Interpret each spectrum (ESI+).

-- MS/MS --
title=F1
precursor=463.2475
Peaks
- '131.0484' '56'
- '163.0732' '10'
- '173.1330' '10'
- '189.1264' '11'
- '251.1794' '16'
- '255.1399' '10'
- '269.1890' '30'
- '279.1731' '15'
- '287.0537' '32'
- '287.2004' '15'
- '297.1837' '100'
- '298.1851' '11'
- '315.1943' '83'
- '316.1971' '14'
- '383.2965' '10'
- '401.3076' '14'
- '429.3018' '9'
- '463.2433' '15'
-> Best ion formula, uncertain: C29H35O5+. This ion alone may not settle the call. Estimated probability 0.77. It comes off at 205 s.
Peak assignments: 463.2433 C29H35O5+ precursor; 315.1943 C20H27O3+ (C9H8O2 lost); 297.1837 C20H25O2+ (C9H10O3 lost); 287.2004 C19H27O2+ (C10H8O3 lost); 279.1731 C20H23O+ (C9H12O4 lost); 269.1890 C19H25O+ (C10H10O4 lost); 251.1794 C19H23+; 189.1264 C13H17O+; 131.0484 C9H7O+

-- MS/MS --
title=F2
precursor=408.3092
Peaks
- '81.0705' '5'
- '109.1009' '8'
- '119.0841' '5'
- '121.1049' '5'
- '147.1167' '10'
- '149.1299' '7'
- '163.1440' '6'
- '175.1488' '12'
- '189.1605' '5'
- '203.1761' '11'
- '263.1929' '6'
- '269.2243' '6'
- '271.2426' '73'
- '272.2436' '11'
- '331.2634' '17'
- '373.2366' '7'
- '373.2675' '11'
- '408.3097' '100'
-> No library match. No confident formula. Small ions: 147.1167 C11H15+, 119.0841 C9H11+, 109.1009 C8H13+. It comes off at 208 s.

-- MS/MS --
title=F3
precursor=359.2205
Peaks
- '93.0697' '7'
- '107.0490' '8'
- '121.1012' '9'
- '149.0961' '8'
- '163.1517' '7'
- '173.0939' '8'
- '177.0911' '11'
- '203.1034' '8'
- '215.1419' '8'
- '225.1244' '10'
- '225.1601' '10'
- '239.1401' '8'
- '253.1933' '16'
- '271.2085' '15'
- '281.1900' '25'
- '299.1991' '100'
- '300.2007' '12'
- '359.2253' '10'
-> C22H31O4+; most likely C22H30O4 as [M+H]+. No structure assigned. Estimated probability 0.80. It comes off at 208 s.
Peak assignments: 299.1991 C20H27O2+ (C2H4O2 lost); 281.1900 C20H25O+ (C2H6O3 lost); 253.1933 C19H25+ (C3H6O4 lost); 239.1401 C17H19O+ (C5H12O3 lost); 215.1419 C15H19O+ (C7H12O3 lost); 177.0911 C11H13O2+ (C11H18O2 lost); 173.0939 C12H13O+ (C10H18O3 lost); 149.0961 C10H13O+; 107.0490 C7H7O+; 93.0697 C7H9+

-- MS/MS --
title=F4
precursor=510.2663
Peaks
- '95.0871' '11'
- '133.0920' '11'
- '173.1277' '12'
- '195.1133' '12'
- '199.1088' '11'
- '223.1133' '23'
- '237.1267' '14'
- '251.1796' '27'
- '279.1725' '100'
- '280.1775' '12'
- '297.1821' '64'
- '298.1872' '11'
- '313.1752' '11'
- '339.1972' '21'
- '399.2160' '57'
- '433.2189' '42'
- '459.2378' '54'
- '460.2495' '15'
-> C26H40NO9+; most likely C26H36O9 as [M+NH4]+. No structure assigned. A better scan would help confirm this. Estimated probability 0.80. It comes off at 209 s.
Peak assignments: 460.2495 C22H38NO9+ (C4H2 lost); 433.2189 C24H33O7+ (C2H7NO2 lost); 399.2160 C24H31O5+ (C2H9NO4 lost); 339.1972 C15H31O8+ (C11H9NO lost); 297.1821 C20H25O2+; 279.1725 C20H23O+; 251.1796 C19H23+; 237.1267 C17H17O+

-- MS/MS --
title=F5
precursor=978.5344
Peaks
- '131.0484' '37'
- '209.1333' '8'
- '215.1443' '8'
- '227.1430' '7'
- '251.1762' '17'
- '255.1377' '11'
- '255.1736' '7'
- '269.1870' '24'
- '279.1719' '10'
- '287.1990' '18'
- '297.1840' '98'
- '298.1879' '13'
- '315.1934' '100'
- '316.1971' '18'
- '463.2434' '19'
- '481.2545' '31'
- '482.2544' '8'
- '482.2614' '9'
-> C58H76NO12+; most likely C29H36O6 as [2M+NH4]+. No structure assigned. This ion alone may not settle the call. Estimated probability 0.88. It comes off at 210 s.
Peak assignments: 482.2544 C21H40NO11+; 481.2545 C29H37O6+; 463.2434 C29H35O5+; 315.1934 C20H27O3+; 297.1840 C20H25O2+; 287.1990 C19H27O2+; 279.1719 C20H23O+; 269.1870 C19H25O+; 255.1736 C18H23O+; 255.1377 C17H19O2+; 227.1430 C16H19O+; 131.0484 C9H7O+

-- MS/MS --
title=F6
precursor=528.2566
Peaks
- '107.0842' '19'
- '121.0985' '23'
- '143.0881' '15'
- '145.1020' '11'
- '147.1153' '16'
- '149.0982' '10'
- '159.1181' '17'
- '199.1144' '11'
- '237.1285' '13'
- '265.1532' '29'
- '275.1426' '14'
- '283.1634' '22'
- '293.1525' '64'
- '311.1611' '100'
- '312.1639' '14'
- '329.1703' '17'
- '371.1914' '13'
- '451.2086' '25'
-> Best ion formula, uncertain: C29H38NO8+. Estimated probability 0.80. It comes off at 214 s.
Peak assignments: 451.2086 C27H31O6+ (C2H7NO2 lost); 371.1914 C18H29NO7+•; 311.1611 C20H23O3+; 293.1525 C20H21O2+; 275.1426 C20H19O+; 147.1153 C11H15+; 107.0842 C8H11+

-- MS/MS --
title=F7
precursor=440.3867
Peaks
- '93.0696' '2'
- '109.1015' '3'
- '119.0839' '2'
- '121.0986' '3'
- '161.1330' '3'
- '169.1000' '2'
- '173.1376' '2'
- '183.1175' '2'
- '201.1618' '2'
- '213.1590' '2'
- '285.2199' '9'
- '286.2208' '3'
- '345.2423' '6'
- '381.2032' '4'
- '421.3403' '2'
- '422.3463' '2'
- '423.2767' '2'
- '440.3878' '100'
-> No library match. No confident formula. Small ions: 173.1376 C7H17N4O+, 169.1000 C13H13+, 109.1015 C8H13+, 93.0696 C7H9+. It comes off at 218 s.

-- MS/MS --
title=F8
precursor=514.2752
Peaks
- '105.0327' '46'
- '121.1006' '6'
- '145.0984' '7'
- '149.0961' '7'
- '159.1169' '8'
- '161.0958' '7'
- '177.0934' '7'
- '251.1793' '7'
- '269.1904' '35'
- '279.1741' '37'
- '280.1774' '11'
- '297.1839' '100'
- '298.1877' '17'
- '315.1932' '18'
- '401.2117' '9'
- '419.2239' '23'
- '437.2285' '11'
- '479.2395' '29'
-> Best ion formula, uncertain: C29H40NO7+. Estimated probability 0.72. It comes off at 227 s.
Peak assignments: 479.2395 C29H35O6+ (H2O + NH3 lost); 437.2285 C27H33O5+ (C2H7NO2 lost); 315.1932 C20H27O3+ (C9H13NO4 lost); 297.1839 C20H25O2+; 279.1741 C20H23O+; 251.1793 C19H23+; 161.0958 C11H13O+; 159.1169 C12H15+; 149.0961 C10H13O+; 105.0327 C7H5O+

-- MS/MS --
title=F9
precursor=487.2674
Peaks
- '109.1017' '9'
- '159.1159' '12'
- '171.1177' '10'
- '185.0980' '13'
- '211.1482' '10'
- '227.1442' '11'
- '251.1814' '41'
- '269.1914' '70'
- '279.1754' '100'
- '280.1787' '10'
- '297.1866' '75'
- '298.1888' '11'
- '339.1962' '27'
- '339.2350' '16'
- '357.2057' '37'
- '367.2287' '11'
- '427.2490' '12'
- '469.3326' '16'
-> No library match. No confident formula. Small ions: 159.1159 C12H15+. It comes off at 229 s.

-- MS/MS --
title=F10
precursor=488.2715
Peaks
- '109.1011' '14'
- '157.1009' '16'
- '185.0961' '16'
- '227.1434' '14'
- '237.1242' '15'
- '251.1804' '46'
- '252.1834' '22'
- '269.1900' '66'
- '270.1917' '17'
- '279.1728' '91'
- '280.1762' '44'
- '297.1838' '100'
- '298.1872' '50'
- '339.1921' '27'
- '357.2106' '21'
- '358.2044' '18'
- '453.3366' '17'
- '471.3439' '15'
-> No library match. No confident formula. Small ions: 157.1009 C12H13+, 109.1011 C8H13+. It comes off at 231 s.

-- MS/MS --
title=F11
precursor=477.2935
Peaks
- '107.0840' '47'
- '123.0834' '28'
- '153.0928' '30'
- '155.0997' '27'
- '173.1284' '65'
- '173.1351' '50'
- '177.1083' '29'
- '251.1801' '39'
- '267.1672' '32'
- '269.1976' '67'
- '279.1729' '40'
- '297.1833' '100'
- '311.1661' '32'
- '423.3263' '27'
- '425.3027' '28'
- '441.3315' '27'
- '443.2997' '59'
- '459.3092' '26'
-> Best ion formula, uncertain: C26H41N2O6+. It comes off at 232 s.

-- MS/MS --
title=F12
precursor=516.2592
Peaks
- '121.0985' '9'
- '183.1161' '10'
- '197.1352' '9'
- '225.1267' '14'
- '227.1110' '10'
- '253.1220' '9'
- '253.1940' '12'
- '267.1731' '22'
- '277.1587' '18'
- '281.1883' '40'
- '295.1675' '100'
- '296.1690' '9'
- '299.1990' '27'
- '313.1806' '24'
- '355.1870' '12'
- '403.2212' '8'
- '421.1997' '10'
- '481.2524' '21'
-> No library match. No confident formula. Losses from the precursor: C8H13NO5 to 313.1806. It comes off at 233 s.

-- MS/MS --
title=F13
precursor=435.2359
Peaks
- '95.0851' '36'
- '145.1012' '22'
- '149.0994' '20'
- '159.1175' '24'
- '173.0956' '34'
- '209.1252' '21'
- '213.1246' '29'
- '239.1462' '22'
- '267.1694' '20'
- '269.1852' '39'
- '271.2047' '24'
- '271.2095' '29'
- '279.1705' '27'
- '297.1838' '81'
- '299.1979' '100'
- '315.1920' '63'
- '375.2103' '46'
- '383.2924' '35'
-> C24H35O7+; most likely C24H34O7 as [M+H]+. No structure assigned. Likely class: Prenol lipids. Estimated probability 0.78. It comes off at 233 s.
Chance of each structure for C24H34O7 [M+H]+: Ajugarin I, CC(=O)OCC12C(OC(C)=O)CC(C)C(C)(CCC3=CC(=O)OC3)C1CCCC21CO1 0.37; other 0.63
Peak assignments: 315.1920 C20H27O3+ (C4H8O4 lost); 299.1979 C20H27O2+ (C4H8O5 lost); 297.1838 C20H25O2+ (C4H10O5 lost); 271.2047 C19H27O+ (C5H8O6 lost); 239.1462 C10H23O6+ (C14H12O lost); 173.0956 C12H13O+; 145.1012 C11H13+; 95.0851 C7H11+

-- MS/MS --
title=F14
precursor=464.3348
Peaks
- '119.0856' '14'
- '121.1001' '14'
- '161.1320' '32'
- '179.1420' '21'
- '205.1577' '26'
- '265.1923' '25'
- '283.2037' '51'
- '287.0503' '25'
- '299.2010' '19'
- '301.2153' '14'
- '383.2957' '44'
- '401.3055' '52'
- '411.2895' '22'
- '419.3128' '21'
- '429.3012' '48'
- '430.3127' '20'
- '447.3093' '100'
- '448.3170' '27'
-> Best ion formula, uncertain: C27H46NO5+. It comes off at 235 s.

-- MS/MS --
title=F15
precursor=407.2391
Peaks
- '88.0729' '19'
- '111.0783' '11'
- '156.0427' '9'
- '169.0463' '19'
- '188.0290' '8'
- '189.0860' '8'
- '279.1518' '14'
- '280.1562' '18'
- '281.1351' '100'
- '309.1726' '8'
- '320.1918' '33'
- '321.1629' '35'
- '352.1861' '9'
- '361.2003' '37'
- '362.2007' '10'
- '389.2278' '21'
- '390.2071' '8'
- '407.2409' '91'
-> C21H36NaO6+; most likely C21H36O6 as [M+Na]+. No structure assigned. This ion alone may not settle the call. Estimated probability 0.71. It comes off at 238 s.
Peak assignments: 407.2409 C21H36NaO6+ precursor; 389.2278 C21H34NaO5+ (H2O lost); 169.0463 C6H10NaO4+; 111.0783 C5H12NaO+

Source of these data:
Organism: Euphorbia lathyris
Instrument: Maxis II q-TOF
Study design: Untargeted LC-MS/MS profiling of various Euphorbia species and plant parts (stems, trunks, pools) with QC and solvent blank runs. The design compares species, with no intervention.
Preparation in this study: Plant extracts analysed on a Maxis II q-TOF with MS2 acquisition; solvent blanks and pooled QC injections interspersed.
Dataset: Various plant parts
